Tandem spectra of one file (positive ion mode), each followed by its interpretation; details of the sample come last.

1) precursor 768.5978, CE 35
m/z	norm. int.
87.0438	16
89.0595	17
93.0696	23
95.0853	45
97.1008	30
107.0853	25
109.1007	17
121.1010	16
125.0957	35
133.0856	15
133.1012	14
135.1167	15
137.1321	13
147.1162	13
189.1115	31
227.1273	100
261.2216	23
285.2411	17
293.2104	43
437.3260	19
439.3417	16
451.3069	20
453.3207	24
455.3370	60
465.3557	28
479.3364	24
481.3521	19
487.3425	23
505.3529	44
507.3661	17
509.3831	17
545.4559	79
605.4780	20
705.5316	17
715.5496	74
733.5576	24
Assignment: Precursor loses H2O + NH3 to 733.5576. By mass alone: 147.1162 C11H15+, 137.1321 C10H17+, 125.0957 C8H13O+, 109.1007 C8H13+, 107.0853 C8H11+, 97.1008 C7H13+, 95.0853 C7H11+, 93.0696 C7H9+, 89.0595 C4H9O2+, 87.0438 C4H7O2+. Retention 4.7 min.

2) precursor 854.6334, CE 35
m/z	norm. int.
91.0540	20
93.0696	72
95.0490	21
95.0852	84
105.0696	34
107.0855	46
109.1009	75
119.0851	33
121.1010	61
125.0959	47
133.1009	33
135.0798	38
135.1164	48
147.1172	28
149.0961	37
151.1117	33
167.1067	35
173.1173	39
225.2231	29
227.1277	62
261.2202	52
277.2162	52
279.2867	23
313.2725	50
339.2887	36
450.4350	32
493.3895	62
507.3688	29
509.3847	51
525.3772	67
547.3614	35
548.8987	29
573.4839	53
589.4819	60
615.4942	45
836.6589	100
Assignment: By mass alone: 173.1173 C9H17O3+, 151.1117 C10H15O+, 149.0961 C10H13O+, 147.1172 C11H15+, 125.0959 C8H13O+, 119.0851 C9H11+, 109.1009 C8H13+, 107.0855 C8H11+, 105.0696 C8H9+, 95.0852 C7H11+, 95.0490 C6H7O+, 93.0696 C7H9+, 91.0540 C7H7+. Retention 4.7 min.

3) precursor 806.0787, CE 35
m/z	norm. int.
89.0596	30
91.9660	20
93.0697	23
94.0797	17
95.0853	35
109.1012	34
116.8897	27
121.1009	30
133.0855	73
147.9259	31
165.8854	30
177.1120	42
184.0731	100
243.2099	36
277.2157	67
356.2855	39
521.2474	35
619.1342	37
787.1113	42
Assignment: By mass alone: 109.1012 C8H13+, 95.0853 C7H11+, 93.0697 C7H9+, 89.0596 C4H9O2+. Retention 4.7 min.

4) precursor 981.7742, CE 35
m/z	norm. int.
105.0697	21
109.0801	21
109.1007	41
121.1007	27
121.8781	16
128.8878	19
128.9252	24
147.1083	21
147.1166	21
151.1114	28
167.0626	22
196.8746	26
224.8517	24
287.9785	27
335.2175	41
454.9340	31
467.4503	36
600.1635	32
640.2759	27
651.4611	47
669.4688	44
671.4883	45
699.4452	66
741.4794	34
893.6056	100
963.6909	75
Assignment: By mass alone: 151.1114 C10H15O+, 147.1166 C11H15+, 109.1007 C8H13+, 105.0697 C8H9+. The spectrum may be mixed. Retention 4.7 min.

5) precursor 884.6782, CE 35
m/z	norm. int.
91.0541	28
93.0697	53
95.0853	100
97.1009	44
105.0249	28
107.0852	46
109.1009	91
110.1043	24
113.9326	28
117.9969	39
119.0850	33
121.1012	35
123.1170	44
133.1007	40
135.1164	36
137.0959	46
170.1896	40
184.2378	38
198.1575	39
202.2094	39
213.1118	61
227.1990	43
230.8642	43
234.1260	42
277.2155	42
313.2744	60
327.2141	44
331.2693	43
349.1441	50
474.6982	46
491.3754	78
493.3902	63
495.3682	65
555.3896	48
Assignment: By mass alone: 170.1896 C11H24N+, 137.0959 C9H13O+, 123.1170 C9H15+, 119.0850 C9H11+, 109.1009 C8H13+, 107.0852 C8H11+, 97.1009 C7H13+, 95.0853 C7H11+, 93.0697 C7H9+, 91.0541 C7H7+. Retention 4.7 min.

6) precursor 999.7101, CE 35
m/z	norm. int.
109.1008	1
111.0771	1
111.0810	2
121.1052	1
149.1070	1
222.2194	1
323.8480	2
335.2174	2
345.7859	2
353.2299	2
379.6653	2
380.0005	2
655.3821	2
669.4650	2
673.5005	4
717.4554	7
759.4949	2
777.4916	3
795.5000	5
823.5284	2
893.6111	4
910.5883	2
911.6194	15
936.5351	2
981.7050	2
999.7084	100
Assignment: By mass alone: 149.1070 C9H13N2+, 109.1008 C8H13+. Retention 4.7 min.

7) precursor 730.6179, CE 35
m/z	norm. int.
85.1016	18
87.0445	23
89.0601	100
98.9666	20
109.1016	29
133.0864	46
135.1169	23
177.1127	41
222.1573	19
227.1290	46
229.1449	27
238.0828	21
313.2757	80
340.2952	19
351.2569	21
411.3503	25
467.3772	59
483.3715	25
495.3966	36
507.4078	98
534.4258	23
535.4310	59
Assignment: By mass alone: 109.1016 C8H13+, 89.0601 C4H9O2+, 87.0445 C4H7O2+, 85.1016 C6H13+. Retention 4.7 min.

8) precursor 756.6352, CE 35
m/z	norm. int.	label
85.1010	11	C6H13+
87.0438	23	C4H7O2+
89.0594	100
90.0627	8
95.0853	12	C7H11+
97.1010	14	C7H13+
107.1328	6
109.1008	11	C8H13+
117.0907	17	C6H13O2+
125.0957	8	C8H13O+
128.1659	7
131.0702	9	C6H11O3+
133.0856	91
134.0891	17
135.1164	9
149.9308	6
175.0960	10	C8H15O4+
177.1118	49
189.1117	9	C9H17O4+
218.9239	7
221.1380	16
227.1277	26	C12H19O4+
229.1430	19	C12H21O4+
309.1894	9	C14H29O7+
310.8616	8
334.8058	9
339.2894	44	C21H39O3+
351.2518	21	C21H35O4+
474.0086	9
491.3712	8
493.3882	52
509.3842	11
533.4194	81
611.6450	9
615.4971	25
669.2266	8
Assignment: Best ion formula, uncertain: C44H86NO8+. This scan alone may not settle the call. The spectrum may be mixed. Retention 4.7 min.

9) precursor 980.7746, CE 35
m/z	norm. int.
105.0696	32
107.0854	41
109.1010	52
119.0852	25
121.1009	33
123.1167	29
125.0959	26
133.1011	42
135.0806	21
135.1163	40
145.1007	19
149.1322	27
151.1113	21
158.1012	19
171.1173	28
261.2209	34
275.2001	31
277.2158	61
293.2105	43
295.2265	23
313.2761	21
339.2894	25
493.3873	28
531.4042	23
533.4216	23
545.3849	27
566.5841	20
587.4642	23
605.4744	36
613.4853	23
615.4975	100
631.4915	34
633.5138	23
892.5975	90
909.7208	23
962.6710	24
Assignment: By mass alone: 171.1173 C13H15+, 151.1113 C10H15O+, 149.1322 C11H17+, 145.1007 C11H13+, 135.0806 C9H11O+, 125.0959 C8H13O+, 123.1167 C9H15+, 119.0852 C9H11+, 109.1010 C8H13+, 107.0854 C8H11+, 105.0696 C8H9+. Retention 4.7 min.

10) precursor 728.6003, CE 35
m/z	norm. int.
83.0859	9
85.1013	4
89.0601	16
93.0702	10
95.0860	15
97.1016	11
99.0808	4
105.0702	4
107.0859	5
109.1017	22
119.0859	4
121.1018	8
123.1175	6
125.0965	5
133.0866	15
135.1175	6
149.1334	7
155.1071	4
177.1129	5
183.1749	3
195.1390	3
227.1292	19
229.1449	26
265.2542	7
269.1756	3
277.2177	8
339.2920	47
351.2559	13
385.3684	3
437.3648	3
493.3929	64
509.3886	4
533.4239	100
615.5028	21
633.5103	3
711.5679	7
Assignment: By mass alone: 109.1017 C8H13+, 97.1016 C7H13+, 95.0860 C7H11+, 93.0702 C7H9+, 89.0601 C4H9O2+, 83.0859 C6H11+. Retention 4.7 min.

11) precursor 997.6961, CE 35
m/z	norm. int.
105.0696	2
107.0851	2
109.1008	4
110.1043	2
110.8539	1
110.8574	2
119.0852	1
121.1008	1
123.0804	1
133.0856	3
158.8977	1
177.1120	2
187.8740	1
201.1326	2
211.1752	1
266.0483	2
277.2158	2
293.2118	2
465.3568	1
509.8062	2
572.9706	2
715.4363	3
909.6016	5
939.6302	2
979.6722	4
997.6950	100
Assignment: By mass alone: 123.0804 C8H11O+, 119.0852 C9H11+, 109.1008 C8H13+, 107.0851 C8H11+, 105.0696 C8H9+. The spectrum may be mixed. Retention 4.8 min.

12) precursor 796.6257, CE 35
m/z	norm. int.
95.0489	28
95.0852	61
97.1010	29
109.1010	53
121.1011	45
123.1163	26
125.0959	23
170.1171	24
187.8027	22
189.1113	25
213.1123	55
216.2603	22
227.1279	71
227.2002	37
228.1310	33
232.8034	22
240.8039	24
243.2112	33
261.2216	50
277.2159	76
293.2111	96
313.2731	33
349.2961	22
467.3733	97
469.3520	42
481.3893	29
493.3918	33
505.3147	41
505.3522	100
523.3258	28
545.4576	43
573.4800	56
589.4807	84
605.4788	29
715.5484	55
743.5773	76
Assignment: By mass alone: 125.0959 C8H13O+, 123.1163 C9H15+, 109.1010 C8H13+, 97.1010 C7H13+, 95.0852 C7H11+, 95.0489 C6H7O+. Retention 4.8 min.

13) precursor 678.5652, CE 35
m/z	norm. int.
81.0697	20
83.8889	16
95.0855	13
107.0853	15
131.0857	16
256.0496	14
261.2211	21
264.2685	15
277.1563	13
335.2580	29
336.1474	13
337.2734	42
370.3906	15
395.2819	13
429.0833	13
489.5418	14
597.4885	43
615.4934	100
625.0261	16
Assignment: Best ion formula, uncertain: C41H76NO6+. This scan alone may not settle the call. Retention 4.8 min.

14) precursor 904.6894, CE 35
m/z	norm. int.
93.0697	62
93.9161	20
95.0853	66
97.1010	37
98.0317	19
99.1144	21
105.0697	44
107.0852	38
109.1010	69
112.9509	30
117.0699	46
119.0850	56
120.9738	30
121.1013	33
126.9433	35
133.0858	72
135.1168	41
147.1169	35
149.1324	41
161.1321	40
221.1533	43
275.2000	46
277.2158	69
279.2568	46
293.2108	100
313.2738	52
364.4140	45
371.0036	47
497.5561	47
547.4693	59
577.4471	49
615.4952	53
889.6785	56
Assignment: By mass alone: 161.1321 C12H17+, 149.1324 C11H17+, 147.1169 C11H15+, 119.0850 C9H11+, 117.0699 C9H9+, 109.1010 C8H13+, 107.0852 C8H11+, 105.0697 C8H9+, 97.1010 C7H13+, 95.0853 C7H11+, 93.0697 C7H9+. Retention 4.8 min.

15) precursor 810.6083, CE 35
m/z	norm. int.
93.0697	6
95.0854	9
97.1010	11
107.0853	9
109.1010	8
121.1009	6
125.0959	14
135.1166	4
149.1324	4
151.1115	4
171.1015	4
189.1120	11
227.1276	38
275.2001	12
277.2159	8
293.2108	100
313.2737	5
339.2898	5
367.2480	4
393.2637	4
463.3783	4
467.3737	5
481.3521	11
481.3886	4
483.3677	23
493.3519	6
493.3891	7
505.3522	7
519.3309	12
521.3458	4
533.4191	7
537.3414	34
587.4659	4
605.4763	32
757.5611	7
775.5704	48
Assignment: Precursor loses H2O + NH3 to 775.5704. By mass alone: 125.0959 C8H13O+, 109.1010 C8H13+, 107.0853 C8H11+, 97.1010 C7H13+, 95.0854 C7H11+, 93.0697 C7H9+. Retention 4.8 min.

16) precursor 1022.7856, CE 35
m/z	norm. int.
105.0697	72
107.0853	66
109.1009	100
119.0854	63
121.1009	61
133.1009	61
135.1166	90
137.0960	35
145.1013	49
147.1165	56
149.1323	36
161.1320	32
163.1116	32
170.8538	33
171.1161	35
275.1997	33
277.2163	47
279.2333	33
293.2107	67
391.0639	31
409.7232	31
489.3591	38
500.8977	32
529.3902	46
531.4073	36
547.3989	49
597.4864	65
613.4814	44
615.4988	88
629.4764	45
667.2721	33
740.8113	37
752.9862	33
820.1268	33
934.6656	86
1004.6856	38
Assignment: By mass alone: 171.1161 C13H15+, 163.1116 C11H15O+, 161.1320 C12H17+, 149.1323 C11H17+, 147.1165 C11H15+, 145.1013 C11H13+, 137.0960 C9H13O+, 119.0854 C9H11+, 109.1009 C8H13+, 107.0853 C8H11+, 105.0697 C8H9+. Retention 4.8 min.

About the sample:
Organism: Homo sapiens
Acquired on: Obitrap ID-X Tribrid
Time: 872 days post-mortem
Decomposition stage: Skeletonised
Clinical group: deceased body donor
Method: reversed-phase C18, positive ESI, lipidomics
Material: tibial bone
Data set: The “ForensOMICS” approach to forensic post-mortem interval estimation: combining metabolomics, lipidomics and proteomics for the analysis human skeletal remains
